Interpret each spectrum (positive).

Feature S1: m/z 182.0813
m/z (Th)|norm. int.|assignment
55.054|15|C4H7+ (loss of C5H5NO3)
59.049|13|C3H7O+ (loss of C6H5NO2)
69.033|12|C4H5O+ (loss of C5H7NO2)
81.045|19|
83.085|69|C6H11+ (loss of C3HNO3)
86.060|21|C4H8NO+ (loss of C5H4O2)
93.070|18|C7H9+ (loss of C2H3NO3)
100.112|100|
103.076|12|
110.878|14|
116.986|12|
123.044|17|C7H7O2+ (loss of C2H5NO)
136.076|53|C8H10NO+ (loss of CH2O2)
138.094|18|
154.086|79|C8H12NO2+ (loss of CO)
164.071|16|C9H10NO2+ (loss of H2O)
175.797|14|
182.082|45|precursor
Call: Ion formula C9H12NO3+; adduct and structure open. Confidence 1.00. Retention time: 11.1 min.
Structure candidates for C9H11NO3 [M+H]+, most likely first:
  Tyrosine, NC(Cc1ccc(O)cc1)C(=O)O: 0.15
  CC12C(=O)N=C(O)C1C1CCC2O1: 0.05
  other: 0.80

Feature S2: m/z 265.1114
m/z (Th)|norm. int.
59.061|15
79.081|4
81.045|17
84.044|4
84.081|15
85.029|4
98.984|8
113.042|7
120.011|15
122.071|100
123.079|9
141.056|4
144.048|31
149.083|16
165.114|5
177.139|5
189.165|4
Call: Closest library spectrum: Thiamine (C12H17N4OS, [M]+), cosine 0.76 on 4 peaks; too weak to name it. Ranked ion formulas (unconfirmed): C12H17N4OS+ (71% of fragment height). Small ions: 165.114 C8H13N4+, 149.083 C7H9N4+, 122.071 C6H8N3+, 84.081 C5H10N+, 81.045 C4H5N2+, 59.061 C2H7N2+. Retention time: 11.1 min.

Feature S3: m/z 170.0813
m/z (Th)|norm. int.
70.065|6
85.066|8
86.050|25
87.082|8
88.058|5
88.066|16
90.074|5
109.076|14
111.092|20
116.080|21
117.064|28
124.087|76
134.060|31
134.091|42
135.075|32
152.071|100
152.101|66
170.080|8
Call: Ion C8H12NO3+, likely [M+H]+ of C8H11NO3; structure open. Some main peaks are unassigned, so the spectrum may be mixed. Retention time: 11.1 min.

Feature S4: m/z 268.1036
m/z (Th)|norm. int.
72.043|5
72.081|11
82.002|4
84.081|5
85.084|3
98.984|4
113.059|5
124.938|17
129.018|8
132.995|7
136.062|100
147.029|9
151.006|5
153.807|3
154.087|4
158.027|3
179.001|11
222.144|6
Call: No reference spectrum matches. No confident formula. Losses from the precursor: C5H8O4 to 136.062. Small ions: 147.029 C5H7O5+, 136.062 C5H6N5+, 72.081 C4H10N+. Retention time: 11.1 min.

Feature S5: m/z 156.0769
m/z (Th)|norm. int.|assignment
58.066|14|C3H8N+ (loss of C3H2N2O2)
83.060|4|
95.061|6|C5H7N2+ (loss of CH3NO2)
110.071|100|C5H8N3+ histidine immonium
115.095|4|
156.077|11|precursor
Call: Likely histidine, NC(Cc1c[nH]cn1)C(=O)O (C6H9N3O2, [M+H]+). Confidence 0.89. Retention time: 11.2 min.
Structure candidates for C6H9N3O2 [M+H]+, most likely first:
  histidine, NC(Cc1c[nH]cn1)C(=O)O: 0.89
  other: 0.11

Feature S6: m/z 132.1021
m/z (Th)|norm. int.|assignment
70.065|73|C4H8N+ (loss of C2H6O2)
72.081|8|C4H10N+ (loss of C2H4O2)
74.024|12|C2H4NO2+ (loss of C4H10)
86.079|5|
86.096|22|C5H12N+ (loss of CH2O2)
87.055|5|
87.064|3|
87.100|100|
88.022|8|
92.089|6|
115.087|7|
115.096|14|
116.071|35|C5H10NO2+ (loss of CH4)
116.080|6|
Call: Ion C6H14NO2+, likely [M+H]+ of C6H13NO2; structure open. Confidence 0.97. Retention time: 11.2 min.
Structure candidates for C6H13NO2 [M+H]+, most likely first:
  Leucine, CC(C)CC(N)C(=O)O: 0.27
  Isoleucine, CCC(C)C(N)C(=O)O: 0.05
  other: 0.68

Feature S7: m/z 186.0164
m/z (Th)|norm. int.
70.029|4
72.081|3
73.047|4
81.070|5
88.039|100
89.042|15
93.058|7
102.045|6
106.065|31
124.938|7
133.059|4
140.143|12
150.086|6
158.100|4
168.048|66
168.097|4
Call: Tentatively O-phosphoserine, NC(COP(=O)(O)O)C(=O)O or a related isomer (C3H8NO6P, [M+H]+). Retention time: 11.2 min.

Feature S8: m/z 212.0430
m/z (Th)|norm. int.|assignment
68.050|11|C4H6N+ (loss of H5N2O5P)
87.055|4|
89.060|100|
90.055|71|C3H8NO2+ (loss of CH3N2O3P)
107.071|4|
108.081|7|
114.056|8|
114.066|43|C4H8N3O+ (loss of H3PO4)
115.050|5|C4H7N2O2+ (loss of H4NO3P)
122.995|25|
123.980|20|CH3NO4P+ (loss of C3H8N2O)
130.086|9|
133.086|21|
151.096|5|
152.070|3|
195.016|5|C4H8N2O5P+ (loss of NH3)
195.123|6|
212.044|5|precursor
Call: Likely Phosphocreatine, CN(CC(=O)O)C(=N)NP(=O)(O)O (C4H10N3O5P, [M+H]+). Confidence 0.70. Retention time: 11.3 min.
Structure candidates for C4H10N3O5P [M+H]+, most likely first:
  Phosphocreatine, CN(CC(=O)O)C(=N)NP(=O)(O)O: 0.70
  other: 0.30

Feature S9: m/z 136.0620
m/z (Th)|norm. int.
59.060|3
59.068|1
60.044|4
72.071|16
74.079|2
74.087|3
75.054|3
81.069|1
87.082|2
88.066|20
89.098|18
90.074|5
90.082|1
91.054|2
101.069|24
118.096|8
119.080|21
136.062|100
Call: Tentative composition C5H6N5+. May be an in-source fragment. Retention time: 11.3 min.

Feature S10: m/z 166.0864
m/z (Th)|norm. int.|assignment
56.050|12|C3H6N+ (loss of C6H6O2)
73.065|5|C4H9O+ (loss of C5H3NO)
74.024|4|C2H4NO2+ (loss of C7H8)
74.060|4|
87.044|12|C4H7O2+ (loss of C5H5N)
102.055|20|C4H8NO2+ (loss of C5H4)
116.080|3|
120.081|100|C8H10N+ phenylalanine immonium
124.087|8|
131.049|4|
166.086|7|precursor
Call: Likely Phenylalanine, NC(Cc1ccccc1)C(=O)O (C9H11NO2, [M+H]+). Confidence 0.87. Retention time: 11.3 min.
Structure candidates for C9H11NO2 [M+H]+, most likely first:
  Phenylalanine, NC(Cc1ccccc1)C(=O)O: 0.87
  other: 0.13

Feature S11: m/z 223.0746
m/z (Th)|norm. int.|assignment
56.050|10|C3H6N+ (loss of C4H9NO4S)
73.028|3|
73.065|9|C4H9O+ (loss of C3H6N2O3S)
88.022|78|C3H6NS+ (loss of C4H9NO4)
89.060|12|C4H9O2+ (loss of C3H6N2O2S)
98.976|11|H3O4S+ (loss of C7H12N2)
116.986|13|
117.091|6|C6H13O2+ (loss of CH2N2O2S)
134.027|100|C4H8NO2S+ (loss of C3H7NO2)
134.996|12|
140.002|6|C2H6NO4S+ (loss of C5H9N)
143.119|6|C7H15N2O+ (loss of SO3)
149.023|10|
153.007|3|
158.013|7|
158.138|4|
187.136|8|
205.147|4|
Call: Likely Cystathionine, NC(CCSCC(N)C(=O)O)C(=O)O (C7H14N2O4S, [M+H]+). Confidence 0.89. Retention time: 11.3 min.
Structure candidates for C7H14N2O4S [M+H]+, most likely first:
  Cystathionine, NC(CCSCC(N)C(=O)O)C(=O)O: 0.89
  NC(C=O)CSC(O)CC(N)C(=O)O: 0.03
  other: 0.08

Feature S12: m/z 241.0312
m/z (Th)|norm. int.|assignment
57.070|5|C4H9+ (loss of C2H4N2O4S2)
71.086|3|
74.006|20|C2H4NS+ (loss of C4H9NO4S)
74.024|64|C2H4NO2+ (loss of C4H9NO2S2)
84.081|4|C5H10N+ (loss of CH3NO4S2)
88.039|4|C3H6NO2+ (loss of C3H7NO2S2)
92.016|3|
98.975|42|H3O4S+ (loss of C6H10N2S)
116.986|27|
120.011|100|C3H6NO2S+ (loss of C3H7NO2S)
122.027|42|C3H8NO2S+ (loss of C3H5NO2S)
134.996|15|
140.002|9|C2H6NO4S+ (loss of C4H7NS)
151.983|53|C3H6NO2S2+ (loss of C3H7NO2)
158.013|7|
200.201|5|
200.238|33|
Call: Likely Cystine, NC(CSSCC(N)C(=O)O)C(=O)O (C6H12N2O4S2, [M+H]+). Confidence 0.83. Retention time: 11.4 min.
Structure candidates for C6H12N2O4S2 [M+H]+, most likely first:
  Cystine, NC(CSSCC(N)C(=O)O)C(=O)O: 0.83
  other: 0.17

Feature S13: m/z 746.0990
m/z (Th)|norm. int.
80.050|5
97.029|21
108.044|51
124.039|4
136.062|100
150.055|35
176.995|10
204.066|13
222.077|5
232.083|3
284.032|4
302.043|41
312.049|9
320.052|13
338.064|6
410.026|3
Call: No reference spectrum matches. No confident formula. Small ions: 136.062 C5H6N5+, 108.044 C6H6NO+, 97.029 C5H5O2+, 80.050 C5H6N+. Retention time: 11.4 min.

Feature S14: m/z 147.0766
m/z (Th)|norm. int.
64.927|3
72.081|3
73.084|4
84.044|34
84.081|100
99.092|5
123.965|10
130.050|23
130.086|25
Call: Ion formula C5H11N2O3+; adduct and structure open. Retention time: 11.4 min.

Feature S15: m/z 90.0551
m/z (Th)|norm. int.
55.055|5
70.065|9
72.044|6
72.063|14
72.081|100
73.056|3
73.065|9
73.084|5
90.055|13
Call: Ion formula C3H8NO2+; adduct and structure open. May be an in-source fragment. Some main peaks are unassigned, so the spectrum may be mixed. Retention time: 11.5 min.

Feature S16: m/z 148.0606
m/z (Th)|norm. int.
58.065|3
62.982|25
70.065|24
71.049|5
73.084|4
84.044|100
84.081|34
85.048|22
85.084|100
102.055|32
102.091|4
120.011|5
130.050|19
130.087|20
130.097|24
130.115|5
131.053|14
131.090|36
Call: Tentatively glutamic acid, NC(CCC(=O)O)C(=O)O (C5H9NO4, [M+H]+). Some main peaks are unassigned, so the spectrum may be mixed. Retention time: 11.5 min.

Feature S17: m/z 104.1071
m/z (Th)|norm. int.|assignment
52.012|1|
56.050|4|C3H6N+ (loss of C2H8O)
57.034|2|C3H5O+ (loss of C2H9N)
58.065|28|C3H8N+ (loss of C2H6O)
60.081|17|C3H10N+ (loss of C2H4O)
61.011|1|
62.060|1|C2H8NO+ (loss of C3H6)
62.982|1|
68.050|2|
69.034|3|
86.060|12|
87.044|11|
87.063|5|
104.107|100|precursor
Call: Tentatively Choline, C[N+](C)(C)CCO (C5H14NO, [M]+). Confidence 0.56. Retention time: 11.7 min.
Structure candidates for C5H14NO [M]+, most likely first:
  Choline, C[N+](C)(C)CCO: 0.56
  other: 0.44

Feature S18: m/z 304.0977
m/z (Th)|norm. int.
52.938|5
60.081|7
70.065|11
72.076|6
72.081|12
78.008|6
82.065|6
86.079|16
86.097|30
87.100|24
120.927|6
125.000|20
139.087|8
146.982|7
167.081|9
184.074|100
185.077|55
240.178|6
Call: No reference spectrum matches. No confident formula. Small ions: 139.087 C7H11N2O+, 86.097 C5H12N+, 82.065 C5H8N+, 72.081 C4H10N+, 70.065 C4H8N+, 60.081 C3H10N+. Retention time: 11.7 min.

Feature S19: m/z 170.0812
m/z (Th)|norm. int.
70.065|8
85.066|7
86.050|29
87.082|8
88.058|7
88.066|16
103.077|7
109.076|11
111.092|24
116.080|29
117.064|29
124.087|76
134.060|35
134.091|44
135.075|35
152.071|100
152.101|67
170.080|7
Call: Ion C8H12NO3+, likely [M+H]+ of C8H11NO3; structure open. Some main peaks are unassigned, so the spectrum may be mixed. Retention time: 11.7 min.

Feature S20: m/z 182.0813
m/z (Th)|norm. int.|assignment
53.990|10|
55.055|14|C4H7+ (loss of C5H5NO3)
56.066|10|
59.049|18|C3H7O+ (loss of C6H5NO2)
67.084|10|
71.881|11|
81.045|14|
83.086|85|C6H11+ (loss of C3HNO3)
98.975|15|
100.112|100|
116.986|14|
122.071|15|
136.076|58|C8H10NO+ (loss of CH2O2)
154.086|70|C8H12NO2+ (loss of CO)
154.098|19|
171.064|11|
182.081|58|precursor
Call: Tentative composition C9H12NO3+. The call may need more than this one scan. Confidence 0.84. Retention time: 11.8 min.
Structure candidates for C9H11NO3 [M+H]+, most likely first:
  Tyrosine, NC(Cc1ccc(O)cc1)C(=O)O: 0.19
  CC12C(=O)N=C(O)C1C1CCC2O1: 0.03
  other: 0.78

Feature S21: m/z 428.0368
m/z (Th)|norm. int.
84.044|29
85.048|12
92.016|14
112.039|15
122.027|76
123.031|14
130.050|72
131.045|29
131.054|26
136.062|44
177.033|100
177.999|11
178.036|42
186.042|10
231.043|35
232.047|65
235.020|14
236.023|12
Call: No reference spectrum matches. No confident formula. Small ions: 136.062 C5H6N5+, 130.050 C5H8NO3+, 112.039 C5H6NO2+, 84.044 C4H6NO+. Retention time: 11.9 min.

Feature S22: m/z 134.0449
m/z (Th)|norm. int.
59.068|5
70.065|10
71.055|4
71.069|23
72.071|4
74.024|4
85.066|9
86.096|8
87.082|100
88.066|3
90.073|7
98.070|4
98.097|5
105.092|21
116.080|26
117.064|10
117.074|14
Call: Ion formula C4H8NO4+; adduct and structure open. Retention time: 11.9 min.

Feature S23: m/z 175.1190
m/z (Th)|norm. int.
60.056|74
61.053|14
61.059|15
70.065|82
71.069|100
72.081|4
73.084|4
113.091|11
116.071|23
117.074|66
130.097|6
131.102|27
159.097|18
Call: Ion formula C6H15N4O2+; adduct and structure open. Some main peaks are unassigned, so the spectrum may be mixed. Retention time: 12.0 min.

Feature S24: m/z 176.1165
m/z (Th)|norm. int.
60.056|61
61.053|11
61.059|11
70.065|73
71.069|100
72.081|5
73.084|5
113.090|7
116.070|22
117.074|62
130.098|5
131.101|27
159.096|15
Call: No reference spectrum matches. No confident formula. Small ions: 116.070 C5H10NO2+, 70.065 C4H8N+. Retention time: 12.1 min.

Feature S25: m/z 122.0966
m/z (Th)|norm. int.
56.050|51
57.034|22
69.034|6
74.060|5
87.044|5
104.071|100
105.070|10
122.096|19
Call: Ion formula C8H12N+; adduct and structure open. Retention time: 12.1 min.

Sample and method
Source: Mus musculus
Instrument: Q Exactive
Study design: Metabolomics of mouse bone marrow-derived macrophages grown with fully carbon-13 labeled glucose, in a study of hexokinase.
Material: bone marrow-derived macrophages
Method: Q Exactive; 13C6-glucose labelling
Study: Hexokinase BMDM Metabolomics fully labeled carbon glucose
